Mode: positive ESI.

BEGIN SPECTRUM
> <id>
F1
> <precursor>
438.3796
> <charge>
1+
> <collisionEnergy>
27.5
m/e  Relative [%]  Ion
65.9386  67.9
80.9486  11.4
89.0604  100.0
90.9772  11.8
97.0082  19.5
107.0708  9.9  C4H11O3+
133.0862  86.6
149.1175  11.6  C7H17O3+
151.0966  12.4  C6H15O4+
164.9210  20.1
177.1124  11.1
195.1235  5.8  C8H19O5+
239.1495  64.1  C10H23O6+
243.0732  5.7
END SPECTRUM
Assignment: Likely formula C23H48O6 ([M+NH4]+, ion C23H52NO6+). Eluted at 2.7 min.
Possible structures for C23H48O6 [M+NH4]+ (probability): 2-[2-[2-[2-(2-tridecoxyethoxy)ethoxy]ethoxy]ethoxy]ethanol, CCCCCCCCCCCCCOCCOCCOCCOCCOCCO: 30%; CCCCCCCCCCCC(C)OCCOCCOCCOCCOCCO (in silico): 7%; not listed: 63%

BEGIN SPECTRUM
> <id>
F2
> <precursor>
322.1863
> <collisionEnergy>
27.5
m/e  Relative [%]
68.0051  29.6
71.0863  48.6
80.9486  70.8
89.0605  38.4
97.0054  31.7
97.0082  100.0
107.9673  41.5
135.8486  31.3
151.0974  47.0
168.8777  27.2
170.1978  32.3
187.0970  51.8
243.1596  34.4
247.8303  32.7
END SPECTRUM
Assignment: Tentative composition C14H28NO7+. This spectrum alone may not be enough to confirm it. Much of the strong signal is not assigned to this ion. Eluted at 2.7 min.

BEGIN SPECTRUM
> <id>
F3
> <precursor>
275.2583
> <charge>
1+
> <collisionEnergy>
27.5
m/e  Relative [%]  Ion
57.0708  84.5  C4H9+
69.0706  17.4  C5H9+
71.0863  63.5  C5H11+
80.9486  100.0
85.1018  59.4  C6H13+
87.0811  9.5  C5H11O+
89.0603  57.0
90.9773  23.6
97.0071  25.4
107.0708  74.6  C4H11O3+
140.0708  43.3
167.1282  18.9
186.0764  14.0
219.1747  13.0
END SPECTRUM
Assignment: Ion formula C16H35O3+; adduct and structure open. Eluted at 2.6 min.

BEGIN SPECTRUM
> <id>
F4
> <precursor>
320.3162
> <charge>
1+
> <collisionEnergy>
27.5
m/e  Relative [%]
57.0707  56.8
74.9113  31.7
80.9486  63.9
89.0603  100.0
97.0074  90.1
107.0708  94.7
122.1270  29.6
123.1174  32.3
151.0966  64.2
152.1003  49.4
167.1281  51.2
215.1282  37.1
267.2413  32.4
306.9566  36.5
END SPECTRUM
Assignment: Tentative composition C18H42NO3+. Much of the strong signal is not assigned to this ion. Eluted at 2.6 min.

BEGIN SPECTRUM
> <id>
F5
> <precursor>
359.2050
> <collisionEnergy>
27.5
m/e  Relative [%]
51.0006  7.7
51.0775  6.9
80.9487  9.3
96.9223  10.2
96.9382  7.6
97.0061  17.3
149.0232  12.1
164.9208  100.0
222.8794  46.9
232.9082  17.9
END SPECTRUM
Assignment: Tentative composition C21H28NO4+. The selected precursor is its M+1 isotope peak. Eluted at 2.6 min.

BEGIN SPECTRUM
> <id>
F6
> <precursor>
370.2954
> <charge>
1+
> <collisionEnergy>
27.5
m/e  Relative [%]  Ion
57.0707  27.2  C4H9+
65.9254  19.5
65.9272  100.0
71.0864  52.2  C5H11+
80.9485  33.3
85.1018  31.9  C6H13+
89.0603  31.6
97.0082  28.3
121.0652  64.6  C8H9O+
133.0862  25.1
164.9209  31.8
165.0913  75.4  C10H13O2+
227.1281  81.0  C12H19O4+
328.0818  58.6
END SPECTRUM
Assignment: Likely formula C21H36O4 ([M+NH4]+, ion C21H40NO4+). Eluted at 2.8 min.
Possible structures for C21H36O4 [M+NH4]+ (probability): CCCCCCC(C)(C)c1ccc(OCCOCCOCCO)cc1: 18%; not listed: 82%

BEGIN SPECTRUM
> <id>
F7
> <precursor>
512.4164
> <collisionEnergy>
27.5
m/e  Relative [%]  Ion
66.0484  21.8
66.0499  100.0
77.8766  9.0
80.9485  9.7
89.0603  99.6  C4H9O2+
97.0067  30.5
133.0862  96.6  C6H13O3+
141.1844  8.4
149.1179  18.4  C7H17O3+
164.9210  14.9
177.1124  19.9  C8H17O4+
301.1808  9.1
327.2019  20.0  C14H31O8+
502.9256  8.4
END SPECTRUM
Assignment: Ion formula C26H58NO8+; adduct and structure open. Likely class: Organooxygen compounds. This scan alone may not settle the call. Eluted at 2.6 min.

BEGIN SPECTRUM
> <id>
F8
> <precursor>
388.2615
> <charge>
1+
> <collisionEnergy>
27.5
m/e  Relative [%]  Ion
80.9486  10.8
82.9454  6.1
89.0604  10.7
97.0087  7.6
133.0866  8.8
175.0161  5.5  C6H8O4P+
203.0473  5.0  C8H12O4P+
218.1619  5.0
231.0784  12.4  C10H16O4P+
259.1097  29.7  C12H20O4P+
283.1593  5.0
287.1410  100.0  C14H24O4P+
291.2658  5.1
343.2037  30.9  C18H32O4P+ (loss of C2H7N)
END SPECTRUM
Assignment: Likely formula C20H35O4P ([M+NH4]+, ion C20H39NO4P+). Eluted at 2.8 min.

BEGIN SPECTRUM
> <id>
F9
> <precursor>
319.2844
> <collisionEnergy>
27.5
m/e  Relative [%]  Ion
57.0708  38.3  C4H9+
59.0499  11.3  C3H7O+
66.0459  70.9
71.0863  40.9  C5H11+
80.9485  9.6
83.0863  14.1  C6H11+
85.1017  16.0  C6H13+
89.0604  100.0
97.0075  24.2
107.0708  19.6  C4H11O3+
133.0864  15.2
149.1170  9.1  C7H17O3+
151.0968  65.6  C6H15O4+
212.9724  8.4
END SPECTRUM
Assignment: Likely formula C18H38O4 ([M+H]+, ion C18H39O4+). Eluted at 2.6 min.
Possible structures for C18H38O4 [M+H]+ (probability): Triethylene Glycol Monododecyl Ether, CCCCCCCCCCCCOCCOCCOCCO: 30%; not listed: 70%

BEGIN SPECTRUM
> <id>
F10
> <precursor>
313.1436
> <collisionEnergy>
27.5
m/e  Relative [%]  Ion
57.0708  2.8
59.0501  3.5
66.0111  4.5
66.0131  6.9
80.9486  2.8
91.0549  100.0  C7H7+
97.0083  3.1
149.0237  25.0  C8H5O3+
159.0208  9.6
191.0707  4.4  C11H11O3+
209.0808  4.7  C11H13O4+
215.0834  5.5
219.0789  2.0
275.1414  4.1
END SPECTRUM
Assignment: [M+H]+ of C19H20O4; probably Benzyl butyl phthalate, CCCCOC(=O)c1ccccc1C(=O)OCc1ccccc1 or a near isomer. Eluted at 2.8 min.
Possible structures for C19H20O4 [M+H]+ (probability): Benzyl butyl phthalate, CCCCOC(=O)c1ccccc1C(=O)OCc1ccccc1: 83%; not listed: 17%

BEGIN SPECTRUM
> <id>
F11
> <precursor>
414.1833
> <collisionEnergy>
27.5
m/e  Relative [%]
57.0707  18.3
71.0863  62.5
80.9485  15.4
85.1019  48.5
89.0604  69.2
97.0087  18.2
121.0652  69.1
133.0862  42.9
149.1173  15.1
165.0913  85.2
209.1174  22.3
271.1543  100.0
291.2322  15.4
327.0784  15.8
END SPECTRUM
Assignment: Low-mass fragments fit 149.1173 C7H17O3+, 89.0604 C4H9O2+, 85.1019 C6H13+, 71.0863 C5H11+, 57.0707 C4H9+. Formula: undetermined. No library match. The spectrum may be mixed. Eluted at 2.7 min.

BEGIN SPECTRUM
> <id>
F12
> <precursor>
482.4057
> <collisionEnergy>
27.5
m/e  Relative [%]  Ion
57.0708  10.7  C4H9+
71.0863  7.3  C5H11+
80.9484  7.7
89.0604  100.0
90.9773  14.0
97.0078  15.4
133.0862  87.3
149.1176  14.2  C7H17O3+
164.9207  11.6
177.1125  32.1
220.9346  11.2
283.1767  25.1  C12H27O7+
288.9230  7.3
306.8524  16.9
END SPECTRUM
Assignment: Likely formula C25H52O7 ([M+NH4]+, ion C25H56NO7+). Eluted at 2.7 min.
Possible structures for C25H52O7 [M+NH4]+ (probability): CCCCCCCCCCCCCOCCOCCOCCOCCOCCOCCO: 27%; CCCCCCCCCCCC(C)OCCOCCOCCOCCOCCOCCO (in silico): 8%; not listed: 65%

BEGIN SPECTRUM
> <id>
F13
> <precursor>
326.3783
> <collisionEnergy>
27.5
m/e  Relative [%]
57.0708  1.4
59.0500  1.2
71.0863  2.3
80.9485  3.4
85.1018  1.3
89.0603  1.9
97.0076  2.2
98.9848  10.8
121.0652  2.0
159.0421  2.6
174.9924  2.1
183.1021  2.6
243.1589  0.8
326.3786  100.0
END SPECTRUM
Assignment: Tentative composition C22H48N+. This spectrum alone may not be enough to confirm it. Eluted at 2.8 min.

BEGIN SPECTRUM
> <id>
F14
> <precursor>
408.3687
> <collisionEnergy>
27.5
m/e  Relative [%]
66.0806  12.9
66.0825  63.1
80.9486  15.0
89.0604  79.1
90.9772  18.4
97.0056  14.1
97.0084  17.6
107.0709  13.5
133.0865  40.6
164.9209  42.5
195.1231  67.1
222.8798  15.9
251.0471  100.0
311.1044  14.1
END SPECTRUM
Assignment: Tentative composition C22H50NO5+. This spectrum alone may not be enough to confirm it. Much of the strong signal is not assigned to this ion. The spectrum may be mixed. Eluted at 2.7 min.

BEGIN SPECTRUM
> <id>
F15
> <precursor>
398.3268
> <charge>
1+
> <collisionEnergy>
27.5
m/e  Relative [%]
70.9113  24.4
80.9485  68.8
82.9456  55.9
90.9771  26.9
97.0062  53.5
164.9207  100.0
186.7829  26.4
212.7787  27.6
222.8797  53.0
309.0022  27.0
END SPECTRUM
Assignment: Ion formula C23H44NO4+; adduct and structure open. This scan alone may not settle the call. Much of the strong signal is not assigned to this ion. Eluted at 2.8 min.

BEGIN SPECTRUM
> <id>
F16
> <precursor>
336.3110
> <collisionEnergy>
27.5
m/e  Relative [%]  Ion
57.0708  9.3  C4H9+
66.0660  29.2
66.0680  23.3
71.0864  10.4  C5H11+
80.9486  54.2
82.9456  10.2
85.1019  12.9  C6H13+
89.0604  67.0
90.9775  8.2
97.0064  15.5
107.0708  9.8  C4H11O3+
133.0864  24.6
149.1174  7.6  C7H17O3+
151.0968  100.0  C6H15O4+
END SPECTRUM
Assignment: [M+NH4]+ of C18H38O4; probably Triethylene Glycol Monododecyl Ether, CCCCCCCCCCCCOCCOCCOCCO or a near isomer. Eluted at 2.7 min.
Possible structures for C18H38O4 [M+NH4]+ (probability): Triethylene Glycol Monododecyl Ether, CCCCCCCCCCCCOCCOCCOCCO: 74%; 2-[2-(2-dodecan-2-yloxyethoxy)ethoxy]ethanol, CCCCCCCCCCC(C)OCCOCCOCCO: 5%; 2-[2-(2-dodecan-3-yloxyethoxy)ethoxy]ethanol, CCCCCCCCCC(CC)OCCOCCOCCO: 4%; not listed: 17%

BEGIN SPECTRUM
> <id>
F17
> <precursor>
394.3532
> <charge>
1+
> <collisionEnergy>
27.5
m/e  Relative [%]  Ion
66.0522  14.7
66.0540  73.4
71.0863  11.3  C5H11+
80.9486  53.3
89.0604  90.8
97.0062  15.1
107.0708  17.9  C4H11O3+
133.0863  68.8
149.1175  10.1  C7H17O3+
151.0969  17.3  C6H15O4+
164.9206  11.6
171.9620  6.8
177.1126  14.8
195.1231  100.0  C8H19O5+
END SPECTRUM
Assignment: Likely formula C21H44O5 ([M+NH4]+, ion C21H48NO5+). Likely class: Organooxygen compounds. Eluted at 2.7 min.
Possible structures for C21H44O5 [M+NH4]+ (probability): 2-[2-[2-(2-tridecoxyethoxy)ethoxy]ethoxy]ethanol, CCCCCCCCCCCCCOCCOCCOCCOCCO: 23%; CCCCCCCCCCCC(C)OCCOCCOCCOCCO (in silico): 4%; not listed: 73%

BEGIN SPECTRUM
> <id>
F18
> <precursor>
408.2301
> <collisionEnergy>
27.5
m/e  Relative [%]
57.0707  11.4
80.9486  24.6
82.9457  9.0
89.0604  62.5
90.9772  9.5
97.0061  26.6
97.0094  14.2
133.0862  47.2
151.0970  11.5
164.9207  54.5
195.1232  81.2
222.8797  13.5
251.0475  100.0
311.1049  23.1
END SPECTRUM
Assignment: Low-mass fragments fit 89.0604 C4H9O2+, 57.0707 C4H9+. Formula: undetermined. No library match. The spectrum may be mixed. Eluted at 2.7 min.

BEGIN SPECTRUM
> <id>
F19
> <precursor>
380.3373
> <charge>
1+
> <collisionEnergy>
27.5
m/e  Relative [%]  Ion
57.0707  6.1  C4H9+
80.9484  10.7
85.1018  9.1  C6H13+
89.0603  72.9
90.9772  7.1
97.0061  5.5
107.0707  13.0  C4H11O3+
133.0862  57.5
149.1173  5.3  C7H17O3+
151.0968  11.0  C6H15O4+
164.9206  4.7
177.1124  11.7
195.1231  100.0  C8H19O5+
251.0476  6.4
END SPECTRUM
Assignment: Tentatively 3,6,9,12-Tetraoxatetracosan-1-ol, CCCCCCCCCCCCOCCOCCOCCOCCO or a related isomer (C20H42O5, [M+NH4]+). Likely class: Organooxygen compounds. Eluted at 2.6 min.
Possible structures for C20H42O5 [M+NH4]+ (probability): 3,6,9,12-Tetraoxatetracosan-1-ol, CCCCCCCCCCCCOCCOCCOCCOCCO: 67%; 2-[2-[2-(2-dodecan-2-yloxyethoxy)ethoxy]ethoxy]ethanol, CCCCCCCCCCC(C)OCCOCCOCCOCCO: 9%; 2-[2-[2-(2-dodecan-3-yloxyethoxy)ethoxy]ethoxy]ethanol, CCCCCCCCCC(CC)OCCOCCOCCOCCO: 6%; not listed: 18%

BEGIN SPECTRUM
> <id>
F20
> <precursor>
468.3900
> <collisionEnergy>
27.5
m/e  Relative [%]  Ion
80.9485  27.9
85.1017  7.1  C6H13+
89.0604  100.0
90.9775  9.1
97.0056  9.9
97.0087  14.6
133.0863  94.1
164.9209  19.7
171.8049  7.0
177.1123  30.6
186.0532  7.8
216.9225  9.6
239.1491  11.3  C10H23O6+
283.1757  40.7  C12H27O7+
END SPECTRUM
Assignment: Likely formula C24H50O7 ([M+NH4]+, ion C24H54NO7+). Eluted at 2.6 min.
Possible structures for C24H50O7 [M+NH4]+ (probability): Hexaethylene glycol monododecyl ether, CCCCCCCCCCCCOCCOCCOCCOCCOCCOCCO: 19%; not listed: 81%

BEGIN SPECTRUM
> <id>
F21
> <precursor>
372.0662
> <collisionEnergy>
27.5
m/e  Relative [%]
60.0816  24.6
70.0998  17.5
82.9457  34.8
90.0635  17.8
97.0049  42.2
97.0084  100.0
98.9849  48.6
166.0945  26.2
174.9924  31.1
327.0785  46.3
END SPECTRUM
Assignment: Low-mass fragments fit 60.0816 C3H10N+. Ranked ion formulas (unconfirmed): C15H19NO6PS+ (67% of fragment height). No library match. The spectrum may be mixed. Eluted at 2.6 min.

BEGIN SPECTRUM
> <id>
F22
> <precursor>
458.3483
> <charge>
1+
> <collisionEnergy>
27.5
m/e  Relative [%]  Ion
58.0148  15.9
71.0863  43.7  C5H11+
80.9486  78.8
85.1019  29.0  C6H13+
89.0603  90.3
97.0077  100.0
121.0652  59.4  C8H9O+
133.0862  66.3
165.0915  57.5  C10H13O2+
177.1125  17.6
229.8410  18.9
235.0081  19.1
291.2322  27.8
315.1803  46.4  C16H27O6+
END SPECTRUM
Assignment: Tentative composition C25H48NO6+. Eluted at 2.7 min.

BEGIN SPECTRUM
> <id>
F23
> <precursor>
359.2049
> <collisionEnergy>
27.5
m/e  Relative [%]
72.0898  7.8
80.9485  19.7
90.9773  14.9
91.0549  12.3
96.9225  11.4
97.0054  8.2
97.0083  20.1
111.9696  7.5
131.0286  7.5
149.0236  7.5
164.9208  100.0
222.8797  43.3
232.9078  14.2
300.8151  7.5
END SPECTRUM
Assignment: Tentative composition C21H28NO4+. The selected precursor is its M+1 isotope peak. Eluted at 2.8 min.

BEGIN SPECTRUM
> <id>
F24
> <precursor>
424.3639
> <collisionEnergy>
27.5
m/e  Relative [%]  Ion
57.0708  11.4  C4H9+
71.0863  12.6  C5H11+
80.9486  15.4
89.0604  88.4
90.9773  43.1
97.0059  17.0
97.0091  12.1
133.0863  100.0
149.1175  13.9  C7H17O3+
164.9209  13.4
177.1126  9.2
220.9347  38.8
239.1494  76.5  C10H23O6+
306.8525  25.0
END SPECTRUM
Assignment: Tentatively Laureth-5, CCCCCCCCCCCCOCCOCCOCCOCCOCCO or a related isomer (C22H46O6, [M+NH4]+). Likely class: Organooxygen compounds. Eluted at 2.7 min.
Possible structures for C22H46O6 [M+NH4]+ (probability): Laureth-5, CCCCCCCCCCCCOCCOCCOCCOCCOCCO: 58%; CCCCCCCCCCC(C)OCCOCCOCCOCCOCCO: 11%; not listed: 31%

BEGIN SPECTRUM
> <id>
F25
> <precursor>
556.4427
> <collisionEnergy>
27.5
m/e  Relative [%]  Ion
57.0707  15.4  C4H9+
71.0863  15.4  C5H11+
73.0655  9.4  C4H9O+
80.9486  12.8
89.0604  100.0  C4H9O2+
90.9773  13.1
97.0073  18.5
107.0708  9.4  C4H11O3+
133.0862  75.7  C6H13O3+
149.1176  16.1  C7H17O3+
158.9645  11.7
177.1125  14.6  C8H17O4+
216.9232  25.5
226.9516  10.5
END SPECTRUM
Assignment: Tentatively Octaethylene glycol monododecyl ether, CCCCCCCCCCCCOCCOCCOCCOCCOCCOCCOCCOCCO or a related isomer (C28H58O9, [M+NH4]+). Eluted at 2.7 min.
Possible structures for C28H58O9 [M+NH4]+ (probability): Octaethylene glycol monododecyl ether, CCCCCCCCCCCCOCCOCCOCCOCCOCCOCCOCCOCCO: 55%; not listed: 45%

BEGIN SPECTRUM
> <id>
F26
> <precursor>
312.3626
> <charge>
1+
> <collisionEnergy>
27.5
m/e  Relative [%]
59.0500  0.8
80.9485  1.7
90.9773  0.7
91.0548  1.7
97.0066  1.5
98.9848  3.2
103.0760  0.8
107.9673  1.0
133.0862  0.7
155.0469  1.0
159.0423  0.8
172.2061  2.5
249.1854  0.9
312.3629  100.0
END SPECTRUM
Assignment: Low-mass fragments fit 172.2061 C11H26N+, 103.0760 C5H11O2+, 91.0548 C7H7+, 59.0500 C3H7O+. Formula: undetermined. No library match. Eluted at 2.8 min.

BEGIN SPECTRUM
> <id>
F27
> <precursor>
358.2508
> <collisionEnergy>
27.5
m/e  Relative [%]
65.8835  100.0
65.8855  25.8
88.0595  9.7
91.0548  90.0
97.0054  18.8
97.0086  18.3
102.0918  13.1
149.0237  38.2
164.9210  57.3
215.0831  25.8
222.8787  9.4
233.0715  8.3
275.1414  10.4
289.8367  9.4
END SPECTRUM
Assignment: Low-mass fragments fit 102.0918 C5H12NO+, 91.0548 C7H7+. Formula: undetermined. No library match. The spectrum may be mixed. Eluted at 2.7 min.

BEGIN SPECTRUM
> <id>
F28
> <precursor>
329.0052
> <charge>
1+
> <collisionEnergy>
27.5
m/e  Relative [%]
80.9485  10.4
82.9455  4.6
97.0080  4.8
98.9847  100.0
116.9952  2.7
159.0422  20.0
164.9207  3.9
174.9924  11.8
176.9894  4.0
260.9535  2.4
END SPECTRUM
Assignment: Tentative composition C9H19Cl3O4P+. The selected precursor is its M+2 isotope peak. Eluted at 2.6 min.

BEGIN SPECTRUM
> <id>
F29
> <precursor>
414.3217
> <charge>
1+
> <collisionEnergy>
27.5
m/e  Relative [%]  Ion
57.0708  28.6  C4H9+
71.0863  67.8  C5H11+
80.9486  26.2
85.1019  44.3  C6H13+
89.0604  83.1
90.9773  25.1
97.0077  16.2
121.0653  88.0  C8H9O+
133.0862  59.7
165.0914  72.4  C10H13O2+
209.1177  22.5  C12H17O3+
247.2066  14.7
271.1545  100.0  C14H23O5+
327.0776  15.1
END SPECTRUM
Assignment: Tentatively nonoxynol 4, CCCCCCCCCc1ccc(OCCOCCOCCOCCO)cc1 or a related isomer (C23H40O5, [M+NH4]+). Eluted at 2.7 min.
Possible structures for C23H40O5 [M+NH4]+ (probability): CCCCCCC(C)(C)c1ccc(OCCOCCOCCOCCO)cc1: 30%; nonoxynol 4, CCCCCCCCCc1ccc(OCCOCCOCCOCCO)cc1: 19%; not listed: 51%

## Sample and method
Organism: Homo sapiens
Acquired on: Thermo Q Exactive Orbitrap
Preparation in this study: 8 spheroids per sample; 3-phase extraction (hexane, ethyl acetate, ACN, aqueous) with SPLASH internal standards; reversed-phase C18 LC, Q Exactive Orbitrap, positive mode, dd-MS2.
Sample: extract: hexane phase; method: hexane phase; reversed phase C18; positive mode; time: day 12; material: Adipocyte spheroids; strain: TERT-hWA; treatment: adipogenic differentiation cocktail
Title: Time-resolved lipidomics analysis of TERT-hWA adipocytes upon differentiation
